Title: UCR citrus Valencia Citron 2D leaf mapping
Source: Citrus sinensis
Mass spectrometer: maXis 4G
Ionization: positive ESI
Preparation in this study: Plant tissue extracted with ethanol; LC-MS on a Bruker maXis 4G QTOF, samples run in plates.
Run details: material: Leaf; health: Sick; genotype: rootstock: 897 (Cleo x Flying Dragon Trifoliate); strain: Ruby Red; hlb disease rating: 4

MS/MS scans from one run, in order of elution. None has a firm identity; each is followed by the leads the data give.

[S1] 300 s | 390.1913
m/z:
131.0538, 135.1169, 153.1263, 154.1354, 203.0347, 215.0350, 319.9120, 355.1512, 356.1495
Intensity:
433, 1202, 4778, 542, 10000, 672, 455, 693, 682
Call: C21H28NO6+; most likely C21H24O6 as [M+NH4]+. No structure assigned. Class: Coumarins and derivatives. A better scan would help confirm this. (p = 0.92).
Ranked candidates for C21H24O6 [M+NH4]+: 6',7'-Dihydroxybergamottin, CC(=CCOc1c2ccoc2cc2oc(=O)ccc12)CCC(O)C(C)(C)O (0.42) | CC(=CCOc1cc(=O)oc2cc3occc3cc12)CCC(O)C(C)(C)O (0.15) | CC(=CCOc1c2occc2cc2ccc(=O)oc12)CCC(O)C(C)(C)O (0.03) | not listed (0.40)
Peak assignments: m/z 356.1495 C20H22NO5+ (CH6O lost) | m/z 215.0350 C12H7O4+ | m/z 203.0347 C11H7O4+ | m/z 135.1169 C10H15+

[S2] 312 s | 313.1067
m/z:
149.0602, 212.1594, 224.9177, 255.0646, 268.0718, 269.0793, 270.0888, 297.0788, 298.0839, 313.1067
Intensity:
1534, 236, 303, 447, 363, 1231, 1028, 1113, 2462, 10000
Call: C18H17O5+; most likely C18H16O5 as [M+H]+. No structure assigned. Class: Flavonoids. (p = 0.87).
Peak assignments: m/z 313.1067 C18H17O5+ (precursor) | m/z 298.0839 C17H14O5+• | m/z 270.0888 C16H14O4+• | m/z 255.0646 C15H11O4+ (C3H6O lost) | m/z 149.0602 C9H9O2+

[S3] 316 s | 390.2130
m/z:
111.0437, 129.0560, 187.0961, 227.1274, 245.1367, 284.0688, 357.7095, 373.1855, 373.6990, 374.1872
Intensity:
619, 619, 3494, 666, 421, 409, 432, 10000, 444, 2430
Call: C18H32NO8+; most likely C18H28O8 as [M+NH4]+. No structure assigned. A better scan would help confirm this. (p = 0.88).
Peak assignments: m/z 373.1855 C18H29O8+ (NH3 lost) | m/z 227.1274 C12H19O4+ | m/z 187.0961 C9H15O4+ | m/z 111.0437 C6H7O2+

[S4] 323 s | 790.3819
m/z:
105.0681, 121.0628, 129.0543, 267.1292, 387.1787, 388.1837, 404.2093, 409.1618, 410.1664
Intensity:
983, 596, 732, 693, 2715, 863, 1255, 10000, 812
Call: Ion formula probably C44H56NO12+. This ion alone may not settle the call.

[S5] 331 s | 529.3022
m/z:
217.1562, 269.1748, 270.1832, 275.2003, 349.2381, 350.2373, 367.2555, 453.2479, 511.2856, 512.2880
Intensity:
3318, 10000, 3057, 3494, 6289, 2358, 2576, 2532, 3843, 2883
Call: Mass differences fit C6H12O6 to 349.2381. No formula scored well. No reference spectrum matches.

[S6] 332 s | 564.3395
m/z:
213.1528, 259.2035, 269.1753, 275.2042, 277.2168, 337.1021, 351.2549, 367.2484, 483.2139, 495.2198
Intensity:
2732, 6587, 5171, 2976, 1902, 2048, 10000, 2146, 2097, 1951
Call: Ion formula probably C27H50NO11+. This spectrum alone may not be enough to confirm it.

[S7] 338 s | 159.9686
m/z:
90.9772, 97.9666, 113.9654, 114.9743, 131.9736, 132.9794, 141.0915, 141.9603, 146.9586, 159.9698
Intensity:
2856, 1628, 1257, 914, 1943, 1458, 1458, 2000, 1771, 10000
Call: Reads as inorganic or metal-containing ion. (p = 0.65)

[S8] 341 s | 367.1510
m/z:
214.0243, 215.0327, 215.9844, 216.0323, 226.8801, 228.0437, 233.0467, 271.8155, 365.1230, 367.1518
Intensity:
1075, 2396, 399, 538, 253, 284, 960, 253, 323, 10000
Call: Composition C20H24NaO5+; not identified further. A better scan would help confirm this.

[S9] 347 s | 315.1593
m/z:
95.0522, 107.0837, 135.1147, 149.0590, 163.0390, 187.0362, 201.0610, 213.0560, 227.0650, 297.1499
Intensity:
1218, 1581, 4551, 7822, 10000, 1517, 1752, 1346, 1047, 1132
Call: C19H23O4+; most likely C19H22O4 as [M+H]+. No structure assigned. (p = 0.82).
Peak assignments: m/z 163.0390 C9H7O3+ | m/z 149.0590 C9H9O2+

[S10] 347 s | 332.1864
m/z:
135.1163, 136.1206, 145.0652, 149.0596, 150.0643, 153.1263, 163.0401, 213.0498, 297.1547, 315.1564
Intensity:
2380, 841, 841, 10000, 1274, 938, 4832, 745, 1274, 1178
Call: Ion formula probably C19H26NO4+. This ion alone may not settle the call. (p = 0.61).
Peak assignments: m/z 163.0401 C9H7O3+ | m/z 149.0596 C9H9O2+ | m/z 145.0652 C10H9O+ | m/z 135.1163 C10H15+

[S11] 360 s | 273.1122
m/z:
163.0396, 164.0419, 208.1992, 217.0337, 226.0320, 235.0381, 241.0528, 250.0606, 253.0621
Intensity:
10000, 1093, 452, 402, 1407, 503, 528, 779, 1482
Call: Ion formula probably C16H17O4+. (p = 0.80).
Peak assignments: m/z 163.0396 C9H7O3+

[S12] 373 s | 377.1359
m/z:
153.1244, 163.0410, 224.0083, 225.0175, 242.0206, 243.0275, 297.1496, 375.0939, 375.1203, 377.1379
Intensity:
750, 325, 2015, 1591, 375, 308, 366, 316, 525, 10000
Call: C21H22NaO5+; most likely C21H22O5 as [M+Na]+. No structure assigned.

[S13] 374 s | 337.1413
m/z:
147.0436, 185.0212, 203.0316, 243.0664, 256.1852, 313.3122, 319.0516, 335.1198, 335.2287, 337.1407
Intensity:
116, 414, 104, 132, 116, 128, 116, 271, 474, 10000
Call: Ion formula probably C19H22NaO4+. A better scan would help confirm this.

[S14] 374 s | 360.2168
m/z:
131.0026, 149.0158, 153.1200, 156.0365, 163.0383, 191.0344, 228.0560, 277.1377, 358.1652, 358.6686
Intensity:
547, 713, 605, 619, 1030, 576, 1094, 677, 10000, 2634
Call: Ion formula probably C21H30NO4+. Some main peaks are unassigned, so the spectrum may be mixed.

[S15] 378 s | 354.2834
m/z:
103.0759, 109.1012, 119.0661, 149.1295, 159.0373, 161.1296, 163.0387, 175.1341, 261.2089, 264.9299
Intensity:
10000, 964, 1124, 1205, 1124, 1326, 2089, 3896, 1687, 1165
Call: Low-mass fragments fit 109.1012 C8H13+, 103.0759 C5H11O2+. No formula scored well. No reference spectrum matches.

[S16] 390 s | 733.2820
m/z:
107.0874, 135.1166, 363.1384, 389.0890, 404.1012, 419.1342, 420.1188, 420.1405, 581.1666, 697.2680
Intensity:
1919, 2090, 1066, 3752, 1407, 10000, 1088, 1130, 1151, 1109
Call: Low-mass fragments fit 135.1166 C10H15+. No formula scored well. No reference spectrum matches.

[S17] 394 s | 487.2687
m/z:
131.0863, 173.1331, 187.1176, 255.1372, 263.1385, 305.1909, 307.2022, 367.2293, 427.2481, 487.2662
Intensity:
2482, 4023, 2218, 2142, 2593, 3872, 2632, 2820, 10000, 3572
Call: Ion formula probably C28H39O7+.

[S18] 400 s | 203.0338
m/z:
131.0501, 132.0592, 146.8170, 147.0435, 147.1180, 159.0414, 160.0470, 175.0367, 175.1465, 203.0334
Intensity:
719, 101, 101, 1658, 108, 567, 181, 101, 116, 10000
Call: C11H7O4+; most likely C11H6O4 as [M+H]+. No structure assigned. Class: Coumarins and derivatives. A better scan would help confirm this. (p = 0.93).
Ranked candidates for C11H6O4 [M+H]+: Bergaptol, O=c1ccc2c(O)c3ccoc3cc2o1 (0.09) | Isobergaptol, O=c1ccc2c(O)cc3occc3c2o1 (0.08) | O=c1ccc2cc3c(cc2o1)OC1OC31 (0.06) | Heratomol, O=c1ccc2cc(O)c3occc3c2o1 (0.03) | not listed (0.74)
Peak assignments: m/z 203.0334 C11H7O4+ (precursor) | m/z 147.0435 C9H7O2+ (C2O2 lost) | m/z 131.0501 C9H7O+ (C2O3 lost)

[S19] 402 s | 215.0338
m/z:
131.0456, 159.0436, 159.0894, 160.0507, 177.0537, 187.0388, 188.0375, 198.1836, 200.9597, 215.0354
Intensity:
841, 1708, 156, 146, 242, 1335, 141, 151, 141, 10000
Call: Ion formula probably C12H7O4+. A better scan would help confirm this. (p = 0.79).
Peak assignments: m/z 215.0354 C12H7O4+ (precursor) | m/z 187.0388 C11H7O3+ (CO lost) | m/z 159.0436 C10H7O2+ (C2O2 lost)

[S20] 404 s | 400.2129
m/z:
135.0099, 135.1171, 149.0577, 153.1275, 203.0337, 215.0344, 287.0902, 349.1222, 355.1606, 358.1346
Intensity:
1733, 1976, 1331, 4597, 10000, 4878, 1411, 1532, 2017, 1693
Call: Ion formula probably C23H30NO5+. A better scan would help confirm this. (p = 0.68).
Peak assignments: m/z 215.0344 C12H7O4+ | m/z 203.0337 C11H7O4+ | m/z 153.1275 C10H17O+ | m/z 135.1171 C10H15+

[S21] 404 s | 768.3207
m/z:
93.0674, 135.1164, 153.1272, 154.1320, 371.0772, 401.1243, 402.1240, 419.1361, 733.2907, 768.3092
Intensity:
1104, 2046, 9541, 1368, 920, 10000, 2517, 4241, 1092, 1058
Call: Low-mass fragments fit 153.1272 C10H17O+, 135.1164 C10H15+. No formula scored well. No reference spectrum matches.

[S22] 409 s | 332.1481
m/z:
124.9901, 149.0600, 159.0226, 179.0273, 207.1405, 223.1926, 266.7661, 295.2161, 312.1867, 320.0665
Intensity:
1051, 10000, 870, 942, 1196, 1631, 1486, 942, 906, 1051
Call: Ion formula probably C18H22NO5+. A better scan would help confirm this. (p = 0.62).
Peak assignments: m/z 149.0600 C9H9O2+

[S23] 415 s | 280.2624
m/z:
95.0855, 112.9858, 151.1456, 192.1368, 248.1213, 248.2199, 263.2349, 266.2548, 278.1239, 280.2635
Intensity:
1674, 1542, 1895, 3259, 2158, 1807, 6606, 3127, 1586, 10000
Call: Ion formula probably C18H34NO+. A better scan would help confirm this. Some main peaks are unassigned, so the spectrum may be mixed.

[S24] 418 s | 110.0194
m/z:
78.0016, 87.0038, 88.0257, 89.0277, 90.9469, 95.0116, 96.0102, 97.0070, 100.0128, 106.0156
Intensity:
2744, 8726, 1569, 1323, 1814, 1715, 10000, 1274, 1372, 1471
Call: Probably not a sample metabolite as such: magnesium adduct ion, MgC2H7O2Na+. A better scan would help confirm this. (p = 0.79)

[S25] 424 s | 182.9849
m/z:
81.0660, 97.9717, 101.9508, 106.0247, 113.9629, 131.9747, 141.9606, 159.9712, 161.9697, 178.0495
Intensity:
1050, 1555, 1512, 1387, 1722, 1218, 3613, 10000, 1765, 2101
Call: Reads as inorganic or metal-containing ion. (p = 0.80)

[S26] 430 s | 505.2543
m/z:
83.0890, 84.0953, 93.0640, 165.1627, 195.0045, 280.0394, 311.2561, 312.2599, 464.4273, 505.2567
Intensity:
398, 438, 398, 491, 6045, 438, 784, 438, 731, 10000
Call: Likely the lipid LPG 16:1 (C22H43O9P, [M+Na]+). A better scan would help confirm this. (p = 0.70).
Peak assignments: m/z 505.2567 C22H43NaO9P+ (precursor) | m/z 311.2561 C17H36NaO3+

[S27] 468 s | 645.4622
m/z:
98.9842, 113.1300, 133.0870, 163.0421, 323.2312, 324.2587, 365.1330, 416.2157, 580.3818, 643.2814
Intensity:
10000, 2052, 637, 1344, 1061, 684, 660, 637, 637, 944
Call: Ion formula probably C32H71O8P2+. This ion alone may not settle the call. (p = 0.73).
Peak assignments: m/z 98.9842 H4O4P+

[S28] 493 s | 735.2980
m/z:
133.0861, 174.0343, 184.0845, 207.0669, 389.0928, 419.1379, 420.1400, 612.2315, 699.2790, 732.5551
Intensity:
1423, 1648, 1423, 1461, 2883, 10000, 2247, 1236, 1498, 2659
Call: Mass differences fit 2 H2O to 699.2790. Low-mass fragments fit 133.0861 C6H13O3+. No formula scored well. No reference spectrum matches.

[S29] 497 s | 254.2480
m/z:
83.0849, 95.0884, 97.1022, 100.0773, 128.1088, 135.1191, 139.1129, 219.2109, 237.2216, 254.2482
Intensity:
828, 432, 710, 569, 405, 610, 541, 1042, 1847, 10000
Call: Likely the lipid FA 16:1 amide (C16H31NO, [M+H]+). (p = 0.75).
Peak assignments: m/z 254.2482 C16H32NO+ (precursor) | m/z 237.2216 C16H29O+ (NH3 lost) | m/z 219.2109 C16H27+ (H2O + NH3 lost) | m/z 97.1022 C7H13+ | m/z 83.0849 C6H11+

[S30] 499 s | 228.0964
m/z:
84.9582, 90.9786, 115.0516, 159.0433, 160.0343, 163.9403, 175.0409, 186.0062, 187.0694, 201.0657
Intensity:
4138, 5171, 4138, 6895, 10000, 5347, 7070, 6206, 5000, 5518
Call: Mass differences fit C5H8 to 160.0343. No formula scored well. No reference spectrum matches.

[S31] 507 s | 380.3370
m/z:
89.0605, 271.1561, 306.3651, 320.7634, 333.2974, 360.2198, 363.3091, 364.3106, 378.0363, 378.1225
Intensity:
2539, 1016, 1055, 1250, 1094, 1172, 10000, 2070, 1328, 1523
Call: Ion formula probably C20H46NO5+.

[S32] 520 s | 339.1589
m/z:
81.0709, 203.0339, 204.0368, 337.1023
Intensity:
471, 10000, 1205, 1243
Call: C21H23O4+; most likely C21H22O4 as [M+H]+. No structure assigned. A better scan would help confirm this. (p = 0.88).
Ranked candidates for C21H22O4 [M+H]+: Bergamottin, CC(C)=CCCC(C)=CCOc1c2ccoc2cc2oc(=O)ccc12 (0.21) | C=CC(C)(CCC=C(C)C)Oc1c2ccoc2cc2oc(=O)ccc12 (0.10) | CC(C)=CCCC(C)=CCOc1cc(=O)oc2cc3occc3cc12 (0.09) | 8-geranyloxypsoralen, CC(C)=CCCC(C)=CCOc1c2occc2cc2ccc(=O)oc12 (0.06) | 4-(2,7-dimethylocta-2,6-dienoxy)furo[3,2-g]chromen-7-one, CC(C)=CCCC=C(C)COc1c2ccoc2cc2oc(=O)ccc12 (0.03) | not listed (0.51)
Peak assignments: m/z 203.0339 C11H7O4+ | m/z 81.0709 C6H9+

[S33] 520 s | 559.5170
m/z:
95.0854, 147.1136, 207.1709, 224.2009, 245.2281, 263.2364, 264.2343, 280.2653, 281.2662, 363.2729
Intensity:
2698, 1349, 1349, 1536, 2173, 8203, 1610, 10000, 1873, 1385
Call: Low-mass fragments fit 95.0854 C7H11+. No formula scored well. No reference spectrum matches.

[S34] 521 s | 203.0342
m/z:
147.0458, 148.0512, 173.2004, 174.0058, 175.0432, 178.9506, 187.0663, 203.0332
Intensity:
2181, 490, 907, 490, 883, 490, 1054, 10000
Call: C11H7O4+; most likely C11H6O4 as [M+H]+. No structure assigned.
